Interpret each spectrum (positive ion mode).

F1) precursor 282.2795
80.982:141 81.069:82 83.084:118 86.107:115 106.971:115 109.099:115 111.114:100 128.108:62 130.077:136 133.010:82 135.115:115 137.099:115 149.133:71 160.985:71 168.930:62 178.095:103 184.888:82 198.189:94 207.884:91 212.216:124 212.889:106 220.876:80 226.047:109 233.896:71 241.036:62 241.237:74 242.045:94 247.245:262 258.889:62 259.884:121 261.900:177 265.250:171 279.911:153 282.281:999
Tentative composition C18H36NO+. Some main peaks are unassigned, so the spectrum may be mixed. Elutes at 591 s.

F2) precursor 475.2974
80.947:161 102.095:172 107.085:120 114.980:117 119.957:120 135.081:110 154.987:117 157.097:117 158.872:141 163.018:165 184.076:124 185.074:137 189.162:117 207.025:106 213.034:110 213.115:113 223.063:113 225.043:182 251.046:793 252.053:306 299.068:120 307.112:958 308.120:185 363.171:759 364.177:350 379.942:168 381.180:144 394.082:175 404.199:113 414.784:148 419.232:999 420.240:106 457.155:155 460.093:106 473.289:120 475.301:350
Tentative composition C28H44O4P+. Elutes at 604 s.

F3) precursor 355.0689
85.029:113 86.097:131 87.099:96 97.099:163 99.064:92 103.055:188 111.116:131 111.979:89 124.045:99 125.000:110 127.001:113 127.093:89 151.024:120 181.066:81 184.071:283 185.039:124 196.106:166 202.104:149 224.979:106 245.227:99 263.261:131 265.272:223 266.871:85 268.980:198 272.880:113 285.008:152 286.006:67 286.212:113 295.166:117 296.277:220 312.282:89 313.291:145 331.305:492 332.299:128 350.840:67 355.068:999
Not annotated. Elutes at 584 s.

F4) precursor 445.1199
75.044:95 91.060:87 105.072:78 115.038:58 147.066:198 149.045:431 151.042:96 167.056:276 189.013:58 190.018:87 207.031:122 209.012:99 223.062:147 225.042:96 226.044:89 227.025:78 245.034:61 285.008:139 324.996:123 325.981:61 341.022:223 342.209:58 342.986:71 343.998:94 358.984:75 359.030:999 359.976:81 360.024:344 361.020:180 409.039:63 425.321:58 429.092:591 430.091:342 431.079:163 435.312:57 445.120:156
Tentative composition C20H26KN2O5S+. A better scan would help confirm this. Elutes at 579 s.

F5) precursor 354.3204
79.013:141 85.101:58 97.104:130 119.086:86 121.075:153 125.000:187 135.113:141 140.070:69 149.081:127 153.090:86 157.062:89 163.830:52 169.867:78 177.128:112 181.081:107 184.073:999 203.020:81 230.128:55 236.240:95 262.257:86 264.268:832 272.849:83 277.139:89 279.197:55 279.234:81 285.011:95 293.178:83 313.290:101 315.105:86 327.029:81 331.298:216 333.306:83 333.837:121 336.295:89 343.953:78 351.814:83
Not annotated. Elutes at 603 s.

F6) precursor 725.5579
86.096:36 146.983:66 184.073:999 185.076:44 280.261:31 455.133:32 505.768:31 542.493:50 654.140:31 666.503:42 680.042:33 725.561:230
C41H78N2O6P+; most likely C41H77N2O6P as [M+H]+. No structure assigned. Class: Sphingolipids. (p = 0.80). Elutes at 557 s.
Fragment ions: 184.073 C5H15NO4P+; 542.493 C36H64NO2+; 725.561 C41H78N2O6P+ (precursor)

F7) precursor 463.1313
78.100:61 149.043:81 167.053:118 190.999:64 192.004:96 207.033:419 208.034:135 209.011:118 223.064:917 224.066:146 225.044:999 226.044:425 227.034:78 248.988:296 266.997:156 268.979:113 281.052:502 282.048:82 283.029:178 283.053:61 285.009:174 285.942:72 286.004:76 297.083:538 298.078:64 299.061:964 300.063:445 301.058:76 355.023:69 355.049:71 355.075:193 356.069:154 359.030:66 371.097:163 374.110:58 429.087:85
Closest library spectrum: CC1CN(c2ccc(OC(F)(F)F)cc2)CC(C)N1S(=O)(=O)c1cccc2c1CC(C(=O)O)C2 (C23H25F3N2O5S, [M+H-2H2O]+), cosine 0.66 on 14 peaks; too weak to name it. Elutes at 575 s.

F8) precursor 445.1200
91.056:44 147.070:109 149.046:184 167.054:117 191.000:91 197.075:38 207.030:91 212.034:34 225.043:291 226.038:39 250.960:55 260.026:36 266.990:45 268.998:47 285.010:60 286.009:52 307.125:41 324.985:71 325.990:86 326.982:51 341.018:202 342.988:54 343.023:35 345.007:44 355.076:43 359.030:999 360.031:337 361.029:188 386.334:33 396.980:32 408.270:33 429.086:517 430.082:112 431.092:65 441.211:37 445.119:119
Likely siloxane background ion. (p = 0.95). Elutes at 578 s.

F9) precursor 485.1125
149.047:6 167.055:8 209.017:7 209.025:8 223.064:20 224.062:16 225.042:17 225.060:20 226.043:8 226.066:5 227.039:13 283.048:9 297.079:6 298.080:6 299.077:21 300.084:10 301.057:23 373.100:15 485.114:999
Tentative composition C23H21F3N2NaO3S+. This ion alone may not settle the call. (p = 0.63). Elutes at 577 s.
Fragment ions: 149.047 C8H7NO2+•; 227.039 C11H6F2N2Na+; 299.077 C15H11F3N2Na+; 485.114 C23H21F3N2NaO3S+ (precursor)

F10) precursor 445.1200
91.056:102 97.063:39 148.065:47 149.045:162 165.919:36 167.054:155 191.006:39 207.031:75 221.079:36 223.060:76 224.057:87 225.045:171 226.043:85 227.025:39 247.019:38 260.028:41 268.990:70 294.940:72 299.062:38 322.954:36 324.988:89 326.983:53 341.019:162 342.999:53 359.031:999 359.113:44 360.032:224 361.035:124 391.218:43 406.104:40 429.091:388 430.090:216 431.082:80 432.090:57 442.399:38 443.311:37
Likely siloxane background ion. (p = 0.95). Elutes at 577 s.

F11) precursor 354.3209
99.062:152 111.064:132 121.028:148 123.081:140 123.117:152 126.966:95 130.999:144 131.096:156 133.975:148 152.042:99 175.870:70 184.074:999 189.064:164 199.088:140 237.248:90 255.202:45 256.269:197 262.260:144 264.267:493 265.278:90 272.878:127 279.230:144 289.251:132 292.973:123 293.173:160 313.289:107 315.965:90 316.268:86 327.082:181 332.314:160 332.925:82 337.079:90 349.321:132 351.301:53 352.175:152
Not annotated. Elutes at 600 s.

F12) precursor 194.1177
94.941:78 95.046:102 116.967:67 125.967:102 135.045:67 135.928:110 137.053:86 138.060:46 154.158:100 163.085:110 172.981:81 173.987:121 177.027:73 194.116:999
Tentative composition C11H16NO2+. Elutes at 558 s.

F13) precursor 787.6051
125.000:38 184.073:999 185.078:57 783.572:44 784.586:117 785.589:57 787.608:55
Ion formula C44H85NO8P+; adduct and structure open. Class: Glycerophospholipids. The selected precursor is its M+1 isotope peak. (p = 0.97). Elutes at 596 s.

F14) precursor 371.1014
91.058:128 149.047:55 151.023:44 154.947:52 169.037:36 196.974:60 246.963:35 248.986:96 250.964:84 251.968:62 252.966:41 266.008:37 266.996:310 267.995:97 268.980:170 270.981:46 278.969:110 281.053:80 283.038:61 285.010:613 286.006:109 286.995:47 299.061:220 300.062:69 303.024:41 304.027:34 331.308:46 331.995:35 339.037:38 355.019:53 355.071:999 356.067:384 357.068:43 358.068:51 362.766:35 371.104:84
Likely siloxane background ion. (p = 0.95). Elutes at 578 s.

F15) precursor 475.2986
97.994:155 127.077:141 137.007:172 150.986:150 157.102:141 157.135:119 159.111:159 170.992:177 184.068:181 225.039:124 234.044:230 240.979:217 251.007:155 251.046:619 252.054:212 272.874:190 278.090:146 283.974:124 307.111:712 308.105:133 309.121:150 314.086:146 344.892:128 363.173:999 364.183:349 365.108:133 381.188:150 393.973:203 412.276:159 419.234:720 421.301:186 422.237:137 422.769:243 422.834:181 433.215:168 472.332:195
Tentative composition C28H44O4P+. Elutes at 603 s.

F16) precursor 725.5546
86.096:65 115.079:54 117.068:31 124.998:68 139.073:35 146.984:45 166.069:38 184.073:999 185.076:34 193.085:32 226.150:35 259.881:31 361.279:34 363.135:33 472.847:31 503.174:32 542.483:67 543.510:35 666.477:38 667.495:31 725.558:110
C41H78N2O6P+; most likely C41H77N2O6P as [M+H]+. No structure assigned. A better scan would help confirm this. (p = 0.77). Elutes at 555 s.
Fragment ions: 86.096 C5H12N+; 124.998 C4HN2O3+; 146.984 C4H4O4P+; 184.073 C5H15NO4P+; 725.558 C41H78N2O6P+ (precursor)

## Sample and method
Mass spectrometer: maXis 4G
Run type: blank
Project: Nobel twin study blood plasma
Tags: blood, serum, twins, NAFLD, Cirrhosis
Repository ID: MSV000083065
